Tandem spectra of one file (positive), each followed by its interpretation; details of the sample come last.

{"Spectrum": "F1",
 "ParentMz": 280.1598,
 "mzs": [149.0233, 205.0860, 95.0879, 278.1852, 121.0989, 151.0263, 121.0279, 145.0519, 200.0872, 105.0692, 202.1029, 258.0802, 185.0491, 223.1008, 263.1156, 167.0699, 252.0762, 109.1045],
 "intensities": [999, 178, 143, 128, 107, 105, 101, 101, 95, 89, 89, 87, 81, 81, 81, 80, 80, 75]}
Formula candidates: C12H26NO4S+ (46% of fragment height). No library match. RT = 1.3 min

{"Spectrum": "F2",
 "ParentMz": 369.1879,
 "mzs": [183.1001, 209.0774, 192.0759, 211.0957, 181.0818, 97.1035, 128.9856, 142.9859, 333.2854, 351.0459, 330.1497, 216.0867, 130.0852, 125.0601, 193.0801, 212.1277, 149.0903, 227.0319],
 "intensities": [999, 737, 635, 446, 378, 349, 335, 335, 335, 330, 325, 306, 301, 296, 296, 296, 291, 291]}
By mass alone: 125.0601 C7H9O2+. Formula: undetermined. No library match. RT = 1.7 min

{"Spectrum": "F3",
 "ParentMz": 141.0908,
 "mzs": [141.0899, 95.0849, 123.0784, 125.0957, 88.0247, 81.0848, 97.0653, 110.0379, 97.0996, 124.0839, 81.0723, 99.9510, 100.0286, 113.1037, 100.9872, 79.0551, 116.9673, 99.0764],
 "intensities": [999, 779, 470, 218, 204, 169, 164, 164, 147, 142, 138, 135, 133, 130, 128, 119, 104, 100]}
Composition C8H13O2+; not identified further. RT = 3.2 min

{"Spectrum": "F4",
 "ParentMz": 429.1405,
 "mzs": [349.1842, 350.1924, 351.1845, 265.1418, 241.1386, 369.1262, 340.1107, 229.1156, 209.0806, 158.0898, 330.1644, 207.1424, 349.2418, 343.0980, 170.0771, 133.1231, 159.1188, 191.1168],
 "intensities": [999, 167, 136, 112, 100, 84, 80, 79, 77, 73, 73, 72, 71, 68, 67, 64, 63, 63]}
Precursor loses SO3 to 349.1842. By mass alone: 133.1231 C7H17O2+. Formula: undetermined. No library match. RT = 2.4 min

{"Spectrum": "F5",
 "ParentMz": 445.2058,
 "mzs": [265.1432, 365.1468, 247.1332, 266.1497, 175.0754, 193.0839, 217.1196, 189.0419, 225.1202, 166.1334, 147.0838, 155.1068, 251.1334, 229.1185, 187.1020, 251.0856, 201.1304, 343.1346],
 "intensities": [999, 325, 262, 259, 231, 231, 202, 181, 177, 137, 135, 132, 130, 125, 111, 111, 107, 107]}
Best ion formula, uncertain: C21H33O10+. RT = 2.2 min

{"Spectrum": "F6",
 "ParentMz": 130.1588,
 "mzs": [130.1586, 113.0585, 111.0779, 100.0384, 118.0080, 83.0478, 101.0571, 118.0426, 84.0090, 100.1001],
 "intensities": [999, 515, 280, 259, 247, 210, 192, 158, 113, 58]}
Best ion formula, uncertain: C8H20N+. This scan alone may not settle the call. RT = 1.5 min

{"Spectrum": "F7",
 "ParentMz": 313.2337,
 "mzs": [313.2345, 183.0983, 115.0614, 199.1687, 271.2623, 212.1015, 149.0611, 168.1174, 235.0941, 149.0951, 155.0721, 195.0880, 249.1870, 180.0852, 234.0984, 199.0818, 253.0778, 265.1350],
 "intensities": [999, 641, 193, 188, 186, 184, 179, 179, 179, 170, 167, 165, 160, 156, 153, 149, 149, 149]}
Formula: undetermined. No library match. RT = 1.5 min

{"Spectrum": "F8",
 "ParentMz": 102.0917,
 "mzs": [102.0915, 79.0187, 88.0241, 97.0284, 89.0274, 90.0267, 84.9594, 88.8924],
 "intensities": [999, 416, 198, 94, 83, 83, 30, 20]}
Best ion formula, uncertain: C5H12NO+. RT = 1.1 min

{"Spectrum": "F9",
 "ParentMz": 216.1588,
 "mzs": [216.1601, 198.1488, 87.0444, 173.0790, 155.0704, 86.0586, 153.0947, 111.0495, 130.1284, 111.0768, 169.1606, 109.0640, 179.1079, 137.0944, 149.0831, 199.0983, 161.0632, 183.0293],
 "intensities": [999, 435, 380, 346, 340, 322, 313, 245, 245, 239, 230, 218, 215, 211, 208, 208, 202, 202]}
Best ion formula, uncertain: C11H22NO3+. Some main peaks are unassigned, so the spectrum may be mixed. RT = 2.5 min

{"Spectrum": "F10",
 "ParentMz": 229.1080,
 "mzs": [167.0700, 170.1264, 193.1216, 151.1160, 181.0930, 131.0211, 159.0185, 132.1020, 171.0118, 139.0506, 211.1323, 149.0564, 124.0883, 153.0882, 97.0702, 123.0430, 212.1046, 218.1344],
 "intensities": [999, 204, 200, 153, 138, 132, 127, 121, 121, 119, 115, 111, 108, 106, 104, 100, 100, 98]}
Best ion formula, uncertain: C11H17O5+. RT = 2.0 min

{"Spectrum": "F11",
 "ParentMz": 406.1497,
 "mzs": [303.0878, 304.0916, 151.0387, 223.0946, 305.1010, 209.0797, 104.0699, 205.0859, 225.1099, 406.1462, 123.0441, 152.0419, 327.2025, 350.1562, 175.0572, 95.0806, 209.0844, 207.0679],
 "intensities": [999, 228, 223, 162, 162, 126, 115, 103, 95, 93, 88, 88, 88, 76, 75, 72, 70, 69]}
By mass alone: 104.0699 C4H10NO2+. Formula: undetermined. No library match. RT = 2.2 min

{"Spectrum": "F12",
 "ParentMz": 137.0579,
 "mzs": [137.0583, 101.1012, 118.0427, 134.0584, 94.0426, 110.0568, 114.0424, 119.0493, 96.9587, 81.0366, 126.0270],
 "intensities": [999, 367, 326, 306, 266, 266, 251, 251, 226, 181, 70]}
Best ion formula, uncertain: C6H10NaO2+. Another ion of the same compound would help confirm this. RT = 1.1 min

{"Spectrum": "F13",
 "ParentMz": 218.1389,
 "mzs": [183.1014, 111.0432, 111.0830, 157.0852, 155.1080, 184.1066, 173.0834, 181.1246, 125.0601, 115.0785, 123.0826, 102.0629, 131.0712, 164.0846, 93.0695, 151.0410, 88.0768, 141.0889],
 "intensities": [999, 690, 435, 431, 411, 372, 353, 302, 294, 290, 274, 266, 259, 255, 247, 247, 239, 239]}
Composition C10H20NO4+; not identified further. RT = 2.2 min

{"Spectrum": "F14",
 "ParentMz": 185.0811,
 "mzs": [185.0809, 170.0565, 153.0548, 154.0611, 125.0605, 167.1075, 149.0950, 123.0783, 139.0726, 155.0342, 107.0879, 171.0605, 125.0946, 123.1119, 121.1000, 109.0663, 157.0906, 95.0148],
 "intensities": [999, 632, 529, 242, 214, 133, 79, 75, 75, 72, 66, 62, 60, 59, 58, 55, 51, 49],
 "ion": ["C9H13O4+ precursor", "C8H10O4+•", "C8H9O3+ (loss of CH4O)", "", "C7H9O2+ (loss of C2H4O2)", "", "", "", "", "C7H7O4+ (loss of C2H6)", "", "", "", "", "", "", "", ""]}
Likely formula C9H12O4 ([M+H]+, ion C9H13O4+). Class: Phenols. Estimated probability 0.80. RT = 3.0 min.
Possible structures for C9H12O4 [M+H]+ (probability): ubiquinol-0, COc1c(O)cc(C)c(O)c1OC, p=13%; 2,4,5-trimethoxyphenol, COc1cc(OC)c(OC)cc1O, p=6%; 2,3,5-trimethoxyphenol, COc1cc(O)c(OC)c(OC)c1, p=5%; not listed, p=76%

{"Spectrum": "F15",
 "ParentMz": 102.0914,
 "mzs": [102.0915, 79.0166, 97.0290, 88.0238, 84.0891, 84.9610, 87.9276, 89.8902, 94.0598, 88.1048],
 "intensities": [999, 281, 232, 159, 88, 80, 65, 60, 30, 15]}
Best ion formula, uncertain: C5H12NO+. This scan alone may not settle the call. RT = 1.6 min

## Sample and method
Listed for the study as a whole: Homo sapiens, environmental samples
Mass spectrometer: maXis
Preparation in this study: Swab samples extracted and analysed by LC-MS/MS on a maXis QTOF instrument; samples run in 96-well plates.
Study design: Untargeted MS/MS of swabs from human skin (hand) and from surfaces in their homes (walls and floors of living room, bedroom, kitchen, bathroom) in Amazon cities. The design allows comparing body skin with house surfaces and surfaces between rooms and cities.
Material: house wall surface
Study: Amazon skin and environmental samples
